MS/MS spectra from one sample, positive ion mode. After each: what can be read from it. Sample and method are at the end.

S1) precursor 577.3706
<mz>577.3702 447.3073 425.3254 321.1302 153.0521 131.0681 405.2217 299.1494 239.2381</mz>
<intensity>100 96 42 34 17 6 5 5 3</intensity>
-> Ion formula probably C31H54NaO8+. Elutes at 11.0 min.
Peak assignments: m/z 153.0521 C6H10NaO3+; m/z 299.1494 C15H23O6+; m/z 321.1302 C15H22NaO6+; m/z 405.2217 C21H34NaO6+; m/z 425.3254 C25H45O5+; m/z 577.3702 precursor

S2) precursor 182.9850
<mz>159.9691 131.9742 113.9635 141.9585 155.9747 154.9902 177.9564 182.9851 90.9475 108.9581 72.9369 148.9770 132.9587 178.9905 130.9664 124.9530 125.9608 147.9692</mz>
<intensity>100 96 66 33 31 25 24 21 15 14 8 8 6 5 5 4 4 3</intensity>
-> Likely inorganic or metal-containing ion. Confidence 0.80. Elutes at 13.9 min.

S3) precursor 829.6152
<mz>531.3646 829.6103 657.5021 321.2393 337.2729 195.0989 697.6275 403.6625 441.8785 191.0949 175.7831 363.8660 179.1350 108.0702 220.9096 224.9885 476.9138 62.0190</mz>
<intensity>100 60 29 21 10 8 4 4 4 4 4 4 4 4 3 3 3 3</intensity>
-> Ion formula probably C48H86NaO9+. Elutes at 11.9 min.
Peak assignments: m/z 195.0989 C9H16NaO3+; m/z 337.2729 C21H37O3+; m/z 829.6103 precursor

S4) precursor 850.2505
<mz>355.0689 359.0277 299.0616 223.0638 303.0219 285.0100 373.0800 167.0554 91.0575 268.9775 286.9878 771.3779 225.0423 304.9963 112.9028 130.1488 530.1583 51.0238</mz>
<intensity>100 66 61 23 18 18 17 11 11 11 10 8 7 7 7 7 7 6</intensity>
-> Likely siloxane background ion. Confidence 0.95. Elutes at 12.3 min.

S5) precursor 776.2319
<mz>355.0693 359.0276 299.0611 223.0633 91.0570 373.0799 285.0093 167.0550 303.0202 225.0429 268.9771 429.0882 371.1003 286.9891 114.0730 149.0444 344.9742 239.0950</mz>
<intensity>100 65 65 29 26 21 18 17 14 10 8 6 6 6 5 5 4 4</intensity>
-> Likely siloxane background ion. Confidence 0.95. Elutes at 11.7 min.

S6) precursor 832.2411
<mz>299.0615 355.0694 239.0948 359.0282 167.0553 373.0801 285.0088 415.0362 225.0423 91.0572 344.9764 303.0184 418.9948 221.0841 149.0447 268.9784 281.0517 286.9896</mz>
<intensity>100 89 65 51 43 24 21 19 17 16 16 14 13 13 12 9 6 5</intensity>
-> Likely siloxane background ion. Confidence 0.95. Elutes at 13.9 min.

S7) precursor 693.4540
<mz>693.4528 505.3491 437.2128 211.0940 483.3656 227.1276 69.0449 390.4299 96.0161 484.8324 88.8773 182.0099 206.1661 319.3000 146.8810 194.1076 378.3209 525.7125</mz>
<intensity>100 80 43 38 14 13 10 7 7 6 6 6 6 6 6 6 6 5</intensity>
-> Ion formula probably C37H66NaO10+. Elutes at 11.1 min.
Peak assignments: m/z 227.1276 C12H19O4+; m/z 319.3000 C22H39O+; m/z 437.2128 C21H34NaO8+; m/z 693.4528 precursor

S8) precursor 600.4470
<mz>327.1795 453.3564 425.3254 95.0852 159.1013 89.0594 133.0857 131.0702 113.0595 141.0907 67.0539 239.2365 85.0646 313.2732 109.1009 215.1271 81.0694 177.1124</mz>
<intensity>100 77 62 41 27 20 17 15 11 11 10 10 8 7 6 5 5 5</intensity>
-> Ion formula probably C33H62NO8+. Elutes at 11.2 min.
Peak assignments: m/z 67.0539 C5H7+; m/z 81.0694 C6H9+; m/z 85.0646 C5H9O+; m/z 95.0852 C7H11+; m/z 109.1009 C8H13+; m/z 113.0595 C6H9O2+; m/z 131.0702 C6H11O3+; m/z 141.0907 C8H13O2+; m/z 159.1013 C8H15O3+; m/z 215.1271 C11H19O4+; m/z 239.2365 C16H31O+; m/z 313.2732 C19H37O3+; m/z 327.1795 C17H27O6+; m/z 425.3254 C25H45O5+; m/z 453.3564 C27H49O5+

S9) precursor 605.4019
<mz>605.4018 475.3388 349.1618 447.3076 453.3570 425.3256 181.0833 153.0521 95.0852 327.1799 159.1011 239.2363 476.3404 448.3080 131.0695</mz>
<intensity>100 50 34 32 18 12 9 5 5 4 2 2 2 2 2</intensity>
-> Ion formula probably C33H58NaO8+. Elutes at 11.2 min.
Peak assignments: m/z 95.0852 C7H11+; m/z 153.0521 C6H10NaO3+; m/z 159.1011 C8H15O3+; m/z 181.0833 C8H14NaO3+; m/z 239.2363 C16H31O+; m/z 327.1799 C17H27O6+; m/z 349.1618 C17H26NaO6+; m/z 425.3256 C25H45O5+; m/z 453.3570 C27H49O5+; m/z 605.4018 precursor

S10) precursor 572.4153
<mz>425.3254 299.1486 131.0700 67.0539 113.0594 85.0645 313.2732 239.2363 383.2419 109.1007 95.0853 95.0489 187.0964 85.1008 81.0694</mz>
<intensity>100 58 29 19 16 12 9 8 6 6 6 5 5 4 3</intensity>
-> Ion formula probably C31H58NO8+. Elutes at 11.1 min.
Peak assignments: m/z 67.0539 C5H7+; m/z 85.0645 C5H9O+; m/z 95.0489 C6H7O+; m/z 95.0853 C7H11+; m/z 109.1007 C8H13+; m/z 113.0594 C6H9O2+; m/z 131.0700 C6H11O3+; m/z 187.0964 C9H15O4+; m/z 239.2363 C16H31O+; m/z 299.1486 C15H23O6+; m/z 313.2732 C19H37O3+; m/z 383.2419 C21H35O6+; m/z 425.3254 C25H45O5+

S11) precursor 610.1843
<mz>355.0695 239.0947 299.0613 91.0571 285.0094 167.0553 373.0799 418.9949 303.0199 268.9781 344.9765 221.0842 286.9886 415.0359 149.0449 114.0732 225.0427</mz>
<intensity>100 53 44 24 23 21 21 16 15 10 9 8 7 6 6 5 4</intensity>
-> Likely siloxane background ion. Confidence 0.95. Elutes at 13.8 min.

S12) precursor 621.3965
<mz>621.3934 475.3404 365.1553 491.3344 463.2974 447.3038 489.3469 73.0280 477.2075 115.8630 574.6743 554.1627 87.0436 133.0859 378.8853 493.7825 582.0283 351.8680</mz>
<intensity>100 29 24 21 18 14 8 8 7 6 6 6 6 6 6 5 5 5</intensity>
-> The ion is C30H62KO10+. This ion alone may not settle the call. Elutes at 11.0 min.

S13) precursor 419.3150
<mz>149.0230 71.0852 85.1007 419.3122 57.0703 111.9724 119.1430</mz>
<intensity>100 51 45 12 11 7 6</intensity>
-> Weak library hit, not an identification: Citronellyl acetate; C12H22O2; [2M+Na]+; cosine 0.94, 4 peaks. Tentative formulas, best first: C26H43O4+ (84% of fragment height). The first would be C26H42O4 as [M+H]+. Under C26H43O4+: peaks explained: 149.0230 C8H5O3+, 85.1007 C6H13+, 71.0852 C5H11+, 57.0703 C4H9+. Elutes at 11.5 min.

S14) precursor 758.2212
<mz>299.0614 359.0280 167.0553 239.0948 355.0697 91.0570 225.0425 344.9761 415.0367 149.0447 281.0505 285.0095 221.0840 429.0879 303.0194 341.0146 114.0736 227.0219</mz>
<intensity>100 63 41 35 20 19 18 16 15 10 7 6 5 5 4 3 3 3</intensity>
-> Likely siloxane background ion. Confidence 0.95. Elutes at 11.9 min.

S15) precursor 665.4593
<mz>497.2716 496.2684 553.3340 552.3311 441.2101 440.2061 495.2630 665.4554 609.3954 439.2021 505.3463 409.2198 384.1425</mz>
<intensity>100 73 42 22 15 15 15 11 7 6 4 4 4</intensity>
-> Ion formula probably C42H64O4P+. The selected precursor is its M+2 isotope peak. Elutes at 11.2 min.

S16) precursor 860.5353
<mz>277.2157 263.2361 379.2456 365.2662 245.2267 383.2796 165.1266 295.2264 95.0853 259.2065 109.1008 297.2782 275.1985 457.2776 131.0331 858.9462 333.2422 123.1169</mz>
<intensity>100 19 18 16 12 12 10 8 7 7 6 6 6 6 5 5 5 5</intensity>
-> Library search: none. No confident formula. Elutes at 10.9 min.

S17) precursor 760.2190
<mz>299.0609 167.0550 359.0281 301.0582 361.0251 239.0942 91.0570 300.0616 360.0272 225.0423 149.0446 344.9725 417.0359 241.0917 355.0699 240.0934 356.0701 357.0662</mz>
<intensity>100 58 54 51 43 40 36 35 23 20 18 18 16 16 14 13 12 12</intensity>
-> Likely siloxane background ion. Confidence 0.95. Elutes at 12.2 min.

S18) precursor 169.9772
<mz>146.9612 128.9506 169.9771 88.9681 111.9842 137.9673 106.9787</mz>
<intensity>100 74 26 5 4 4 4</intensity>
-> Likely inorganic or metal-containing ion. Confidence 0.80. Elutes at 13.9 min.

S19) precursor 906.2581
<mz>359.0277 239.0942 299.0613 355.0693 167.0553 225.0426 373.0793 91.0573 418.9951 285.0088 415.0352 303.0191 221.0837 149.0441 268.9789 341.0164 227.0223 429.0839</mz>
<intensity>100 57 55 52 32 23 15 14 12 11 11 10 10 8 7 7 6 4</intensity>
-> Likely siloxane background ion. Confidence 0.95. Elutes at 13.3 min.

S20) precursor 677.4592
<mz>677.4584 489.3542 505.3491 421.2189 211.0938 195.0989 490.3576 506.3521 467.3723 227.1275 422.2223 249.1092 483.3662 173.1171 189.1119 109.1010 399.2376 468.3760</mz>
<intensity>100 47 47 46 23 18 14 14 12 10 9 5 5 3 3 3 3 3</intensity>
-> Ion formula probably C37H66NaO9+. Elutes at 11.3 min.
Peak assignments: m/z 109.1010 C8H13+; m/z 173.1171 C9H17O3+; m/z 189.1119 C9H17O4+; m/z 195.0989 C9H16NaO3+; m/z 211.0938 C9H16NaO4+; m/z 227.1275 C12H19O4+; m/z 399.2376 C21H35O7+; m/z 421.2189 C21H34NaO7+; m/z 467.3723 C28H51O5+; m/z 677.4584 precursor

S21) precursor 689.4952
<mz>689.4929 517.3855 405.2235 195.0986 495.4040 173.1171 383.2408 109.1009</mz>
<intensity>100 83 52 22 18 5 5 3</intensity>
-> Ion formula probably C39H70NaO8+. Elutes at 12.3 min.
Peak assignments: m/z 109.1009 C8H13+; m/z 173.1171 C9H17O3+; m/z 195.0986 C9H16NaO3+; m/z 405.2235 C21H34NaO6+; m/z 495.4040 C30H55O5+; m/z 689.4929 precursor

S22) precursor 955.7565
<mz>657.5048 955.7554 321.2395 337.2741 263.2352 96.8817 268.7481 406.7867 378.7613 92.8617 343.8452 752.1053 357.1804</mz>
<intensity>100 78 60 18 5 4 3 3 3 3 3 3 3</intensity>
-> Ion formula probably C57H104NaO9+. Elutes at 11.6 min.
Peak assignments: m/z 337.2741 C21H37O3+; m/z 955.7554 precursor

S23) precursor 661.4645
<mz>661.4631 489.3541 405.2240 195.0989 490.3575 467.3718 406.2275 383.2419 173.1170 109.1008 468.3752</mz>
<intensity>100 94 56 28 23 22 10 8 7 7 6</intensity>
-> Ion formula probably C37H66NaO8+. Elutes at 11.7 min.
Peak assignments: m/z 109.1008 C8H13+; m/z 173.1170 C9H17O3+; m/z 195.0989 C9H16NaO3+; m/z 383.2419 C21H35O6+; m/z 405.2240 C21H34NaO6+; m/z 661.4631 precursor

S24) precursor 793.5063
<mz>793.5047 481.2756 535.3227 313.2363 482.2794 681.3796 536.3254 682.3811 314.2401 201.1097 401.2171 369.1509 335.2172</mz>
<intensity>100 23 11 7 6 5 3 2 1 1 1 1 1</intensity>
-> Ion formula probably C42H74NaO12+. Confidence 0.58. Elutes at 11.4 min.
Candidates for C42H74O12 [M+Na]+, with the chance of each: 0.11 CCCCC(CC)COC(=O)CCCCC(=O)OCC(C)COC(=O)CCCCC(=O)OCC(C)COC(=O)CCCCC(=O)OCC(CC)CCCC (in silico); 0.89 not listed
Peak assignments: m/z 201.1097 C8H18NaO4+; m/z 313.2363 C18H33O4+; m/z 401.2171 C20H33O8+; m/z 681.3796 C34H58NaO12+; m/z 793.5047 precursor

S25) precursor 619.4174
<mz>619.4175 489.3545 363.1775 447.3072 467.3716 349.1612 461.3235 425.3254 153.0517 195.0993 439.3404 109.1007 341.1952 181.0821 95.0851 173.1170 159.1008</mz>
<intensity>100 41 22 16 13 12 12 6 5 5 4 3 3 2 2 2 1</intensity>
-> Ion formula probably C34H60NaO8+. Elutes at 11.3 min.
Peak assignments: m/z 95.0851 C7H11+; m/z 109.1007 C8H13+; m/z 153.0517 C6H10NaO3+; m/z 181.0821 C8H14NaO3+; m/z 341.1952 C18H29O6+; m/z 349.1612 C17H26NaO6+; m/z 363.1775 C18H28NaO6+; m/z 425.3254 C25H45O5+; m/z 619.4175 precursor

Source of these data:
Acquired on: LTQ Orbitrap Elite
Run type: blank
Title: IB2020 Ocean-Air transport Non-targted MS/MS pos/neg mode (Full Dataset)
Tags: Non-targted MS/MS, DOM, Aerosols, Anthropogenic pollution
